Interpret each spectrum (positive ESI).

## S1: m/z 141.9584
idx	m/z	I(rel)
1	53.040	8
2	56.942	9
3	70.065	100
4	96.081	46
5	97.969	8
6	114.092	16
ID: No formula scored well. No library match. The spectrum may be mixed. Retention 6 s. CE 50.

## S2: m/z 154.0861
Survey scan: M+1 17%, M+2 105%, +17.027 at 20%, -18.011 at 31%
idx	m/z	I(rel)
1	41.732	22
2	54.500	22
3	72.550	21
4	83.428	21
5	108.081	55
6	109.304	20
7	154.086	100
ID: The ion is C8H12NO2+. A better scan would help confirm this. Retention 6 s. CE 50.

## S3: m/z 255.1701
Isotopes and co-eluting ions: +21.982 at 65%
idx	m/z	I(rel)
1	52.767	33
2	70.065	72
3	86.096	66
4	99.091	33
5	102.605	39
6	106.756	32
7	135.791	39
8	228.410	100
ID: Ion formula probably C13H23N2O3+. Some main peaks are unassigned, so the spectrum may be mixed. Retention 6 s. CE 50.

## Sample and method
Source: Escherichia coli
Instrument: Thermo Orbitrap Exploris 240
Dose: 4x MIC
Material: culture supernatant
Time: 0 h
Strain: clinical isolate
Dataset: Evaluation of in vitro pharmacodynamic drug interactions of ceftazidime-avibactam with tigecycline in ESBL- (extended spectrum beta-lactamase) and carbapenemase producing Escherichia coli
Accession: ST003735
